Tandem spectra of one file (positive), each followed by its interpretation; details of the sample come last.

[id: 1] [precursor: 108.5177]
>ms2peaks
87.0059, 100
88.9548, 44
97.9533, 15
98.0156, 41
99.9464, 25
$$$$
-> Likely inorganic or metal-containing ion. A better scan would help confirm this. Estimated probability 0.74. tR 10.0 min.

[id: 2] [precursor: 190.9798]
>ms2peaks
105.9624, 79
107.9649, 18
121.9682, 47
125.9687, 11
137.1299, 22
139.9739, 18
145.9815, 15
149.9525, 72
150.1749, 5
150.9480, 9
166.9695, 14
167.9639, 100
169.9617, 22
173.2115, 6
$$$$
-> Likely inorganic or metal-containing ion. Estimated probability 0.80. tR 10.0 min.

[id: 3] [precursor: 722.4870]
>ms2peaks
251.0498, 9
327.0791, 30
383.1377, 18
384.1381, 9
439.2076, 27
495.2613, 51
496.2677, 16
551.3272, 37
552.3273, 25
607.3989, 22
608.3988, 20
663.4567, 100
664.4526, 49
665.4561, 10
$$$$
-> Best ion formula, uncertain: C44H69NO5P+. Estimated probability 0.58. tR 9.2 min.
Peak formulas, by exact mass: 383.1377: C22H24O4P+; 495.2613: C30H40O4P+; 551.3272: C34H48O4P+; 552.3273: C33H47NO4P+; 663.4567: C42H64O4P+ (C2H5NO lost); 664.4526: C41H63NO4P+ (C3H6O lost)

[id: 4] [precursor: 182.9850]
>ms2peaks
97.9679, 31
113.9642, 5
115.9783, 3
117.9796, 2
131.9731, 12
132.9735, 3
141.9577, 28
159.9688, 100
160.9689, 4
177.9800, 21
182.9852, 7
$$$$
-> Likely inorganic or metal-containing ion. Estimated probability 0.80. tR 10.0 min.

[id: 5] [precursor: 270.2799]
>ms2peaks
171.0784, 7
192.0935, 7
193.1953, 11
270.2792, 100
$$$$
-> Best ion formula, uncertain: C17H36NO+. tR 9.3 min.

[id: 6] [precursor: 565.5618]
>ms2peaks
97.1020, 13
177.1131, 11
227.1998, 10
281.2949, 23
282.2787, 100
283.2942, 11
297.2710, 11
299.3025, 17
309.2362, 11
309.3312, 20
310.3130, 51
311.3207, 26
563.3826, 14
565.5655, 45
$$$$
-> Ion formula C36H73N2O2+; adduct and structure open. A better scan would help confirm this. tR 9.7 min.

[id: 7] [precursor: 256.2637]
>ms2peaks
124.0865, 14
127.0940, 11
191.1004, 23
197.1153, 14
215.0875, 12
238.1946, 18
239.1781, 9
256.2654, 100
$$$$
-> Best ion formula, uncertain: C16H34NO+. A better scan would help confirm this. tR 9.8 min.

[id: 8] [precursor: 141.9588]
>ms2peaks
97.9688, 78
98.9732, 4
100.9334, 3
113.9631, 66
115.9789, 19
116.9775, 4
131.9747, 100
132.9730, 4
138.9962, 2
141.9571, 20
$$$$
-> Likely inorganic or metal-containing ion. Estimated probability 0.80. tR 10.0 min.

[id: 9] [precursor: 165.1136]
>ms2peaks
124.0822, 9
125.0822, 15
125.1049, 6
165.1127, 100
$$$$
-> Ion C8H13N4+, likely [M+H]+ of C8H12N4; structure open. A better scan would help confirm this. Estimated probability 0.70. tR 9.9 min.
Peak formulas, by exact mass: 125.0822: C5H9N4+ (C3H4 lost); 165.1127: C8H13N4+ (precursor)

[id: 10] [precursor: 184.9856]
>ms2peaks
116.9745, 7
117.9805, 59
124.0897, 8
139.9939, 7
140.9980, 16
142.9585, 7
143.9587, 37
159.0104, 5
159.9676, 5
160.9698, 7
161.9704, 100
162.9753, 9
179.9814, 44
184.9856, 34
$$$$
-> Likely inorganic or metal-containing ion. Estimated probability 0.80. tR 10.0 min.

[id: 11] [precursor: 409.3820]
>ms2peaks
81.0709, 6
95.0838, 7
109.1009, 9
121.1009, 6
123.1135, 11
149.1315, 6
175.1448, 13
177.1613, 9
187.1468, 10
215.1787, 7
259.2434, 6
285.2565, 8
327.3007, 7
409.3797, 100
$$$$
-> Best ion formula, uncertain: C30H49+. tR 9.2 min.

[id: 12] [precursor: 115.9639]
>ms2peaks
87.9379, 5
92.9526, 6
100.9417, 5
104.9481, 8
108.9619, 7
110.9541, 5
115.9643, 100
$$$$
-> Likely inorganic or metal-containing ion. A better scan would help confirm this. Estimated probability 0.63. tR 10.0 min.

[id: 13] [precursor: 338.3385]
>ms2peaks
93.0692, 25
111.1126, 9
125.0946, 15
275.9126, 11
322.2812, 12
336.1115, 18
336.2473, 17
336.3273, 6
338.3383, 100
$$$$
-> Best ion formula, uncertain: C22H44NO+. A better scan would help confirm this. tR 9.7 min.

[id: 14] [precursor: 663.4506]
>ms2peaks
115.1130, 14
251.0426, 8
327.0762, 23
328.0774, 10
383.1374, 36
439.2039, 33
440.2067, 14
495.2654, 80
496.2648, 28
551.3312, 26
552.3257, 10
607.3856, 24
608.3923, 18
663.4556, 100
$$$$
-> Likely Tris(2,4-di-tert-butylphenyl)phosphate, CC(C)(C)c1ccc(OP(=O)(Oc2ccc(C(C)(C)C)cc2C(C)(C)C)Oc2ccc(C(C)(C)C)cc2C(C)(C)C)c(C(C)(C)C)c1 (C42H63O4P, [M+H]+). Likely class: Organic phosphoric acids and derivatives. Estimated probability 0.80. tR 9.2 min.
Peak formulas, by exact mass: 327.0762: C18H16O4P+; 383.1374: C22H24O4P+; 439.2039: C26H32O4P+; 495.2654: C30H40O4P+; 551.3312: C34H48O4P+; 607.3856: C38H56O4P+ (C4H8 lost); 663.4556: C42H64O4P+ (precursor)
Possible structures for C42H63O4P [M+H]+ (probability): Tris(2,4-di-tert-butylphenyl)phosphate, CC(C)(C)c1ccc(OP(=O)(Oc2ccc(C(C)(C)C)cc2C(C)(C)C)Oc2ccc(C(C)(C)C)cc2C(C)(C)C)c(C(C)(C)C)c1 0.80; none of these 0.20

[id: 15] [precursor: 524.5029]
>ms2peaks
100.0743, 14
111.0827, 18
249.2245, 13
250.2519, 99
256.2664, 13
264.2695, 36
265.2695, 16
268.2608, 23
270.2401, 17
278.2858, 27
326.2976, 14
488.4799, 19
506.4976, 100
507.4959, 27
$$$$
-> Ion formula C33H66NO3+; adduct and structure open. Likely class: Sphingolipids. Estimated probability 0.99. tR 9.6 min.
Peak formulas, by exact mass: 100.0743: C5H10NO+; 250.2519: C17H32N+; 264.2695: C18H34N+; 268.2608: C17H34NO+; 270.2401: C16H32NO2+; 278.2858: C19H36N+; 488.4799: C33H62NO+ (2 H2O lost)

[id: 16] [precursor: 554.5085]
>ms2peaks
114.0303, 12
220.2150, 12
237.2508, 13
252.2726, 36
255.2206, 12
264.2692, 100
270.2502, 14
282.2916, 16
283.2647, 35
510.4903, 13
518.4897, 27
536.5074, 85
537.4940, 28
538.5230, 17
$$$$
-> Ion formula C34H68NO4+; adduct and structure open. A better scan would help confirm this. tR 9.6 min.

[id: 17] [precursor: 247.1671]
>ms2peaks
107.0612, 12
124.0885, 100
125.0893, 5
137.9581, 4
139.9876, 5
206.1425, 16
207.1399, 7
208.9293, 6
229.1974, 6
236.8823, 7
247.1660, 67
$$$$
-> Ion formula C12H19N6+; adduct and structure open. A better scan would help confirm this. Much of the strong signal is not assigned to this ion. tR 10.0 min.

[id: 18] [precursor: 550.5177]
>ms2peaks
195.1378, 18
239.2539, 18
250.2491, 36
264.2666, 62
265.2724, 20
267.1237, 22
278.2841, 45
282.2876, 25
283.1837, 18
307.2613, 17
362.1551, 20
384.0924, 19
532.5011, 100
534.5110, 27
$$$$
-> Best ion formula, uncertain: C35H68NO3+. tR 9.7 min.

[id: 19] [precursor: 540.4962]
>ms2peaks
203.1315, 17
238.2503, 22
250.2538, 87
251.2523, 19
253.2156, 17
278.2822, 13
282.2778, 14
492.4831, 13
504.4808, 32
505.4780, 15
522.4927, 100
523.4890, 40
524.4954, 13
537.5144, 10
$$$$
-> Ion formula C33H66NO4+; adduct and structure open. tR 9.3 min.

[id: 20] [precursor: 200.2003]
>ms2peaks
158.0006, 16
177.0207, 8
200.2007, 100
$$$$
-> Ion formula C12H26NO+; adduct and structure open. A better scan would help confirm this. tR 9.4 min.

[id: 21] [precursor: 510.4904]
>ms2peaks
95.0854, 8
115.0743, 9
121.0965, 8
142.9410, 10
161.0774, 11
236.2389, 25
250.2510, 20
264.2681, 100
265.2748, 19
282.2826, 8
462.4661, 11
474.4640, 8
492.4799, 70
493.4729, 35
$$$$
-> A weak lead: Cer 32:1;O2, C32H63NO3, [M+H]+. Estimated probability 0.54. tR 9.4 min.
Peak formulas, by exact mass: 95.0854: C7H11+; 115.0743: C6H11O2+; 236.2389: C16H30N+; 250.2510: C17H32N+; 264.2681: C18H34N+; 462.4661: C31H60NO+ (CH4O2 lost); 474.4640: C32H60NO+ (2 H2O lost); 492.4799: C32H62NO2+ (H2O lost)

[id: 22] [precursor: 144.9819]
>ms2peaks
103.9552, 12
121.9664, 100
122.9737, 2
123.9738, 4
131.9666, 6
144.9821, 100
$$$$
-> Best ion formula, uncertain: C5H2N2NaS+. A better scan would help confirm this. Much of the strong signal is not assigned to this ion. tR 9.8 min.

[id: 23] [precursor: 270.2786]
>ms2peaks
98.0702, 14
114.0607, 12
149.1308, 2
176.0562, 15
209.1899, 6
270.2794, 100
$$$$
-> Best ion formula, uncertain: C17H36NO+. tR 9.9 min.

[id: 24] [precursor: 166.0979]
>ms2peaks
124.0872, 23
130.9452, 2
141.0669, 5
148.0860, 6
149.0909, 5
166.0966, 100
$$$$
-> Ion C8H12N3O+, likely [M+H]+ of C8H11N3O; structure open. Estimated probability 0.80. tR 9.9 min.
Peak formulas, by exact mass: 124.0872: C6H10N3+ (C2H2O lost); 148.0860: C8H10N3+ (H2O lost); 166.0966: C8H12N3O+ (precursor)

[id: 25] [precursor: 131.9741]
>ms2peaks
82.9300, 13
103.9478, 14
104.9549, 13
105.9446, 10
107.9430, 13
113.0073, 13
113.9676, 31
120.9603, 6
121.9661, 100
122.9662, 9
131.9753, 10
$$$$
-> Likely iron adduct ion: FeC2H6NO2+. Estimated probability 0.97. tR 10.0 min.

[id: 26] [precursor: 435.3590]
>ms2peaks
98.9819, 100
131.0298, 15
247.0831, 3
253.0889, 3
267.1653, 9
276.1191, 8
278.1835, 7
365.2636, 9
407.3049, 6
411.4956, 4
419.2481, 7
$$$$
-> Ion formula C24H52O4P+; adduct and structure open. Much of the strong signal is not assigned to this ion. tR 9.4 min.

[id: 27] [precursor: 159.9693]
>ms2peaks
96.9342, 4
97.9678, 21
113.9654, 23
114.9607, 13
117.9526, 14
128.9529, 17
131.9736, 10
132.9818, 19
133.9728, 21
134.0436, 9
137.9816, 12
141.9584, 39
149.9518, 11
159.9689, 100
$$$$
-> Best ion formula, uncertain: C4H2NO4S+. tR 10.0 min.

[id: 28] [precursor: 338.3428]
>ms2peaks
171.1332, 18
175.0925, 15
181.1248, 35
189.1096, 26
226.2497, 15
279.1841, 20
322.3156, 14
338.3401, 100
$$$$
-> Best ion formula, uncertain: C22H44NO+. A better scan would help confirm this. Much of the strong signal is not assigned to this ion. tR 9.3 min.

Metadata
Source: Homo sapiens
Acquired on: maXis
Preparation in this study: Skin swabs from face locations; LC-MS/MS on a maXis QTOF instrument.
Treatment: Colgate facial cleanser
Time: day 14, 0 hours after use
Material: facial skin swab
Title: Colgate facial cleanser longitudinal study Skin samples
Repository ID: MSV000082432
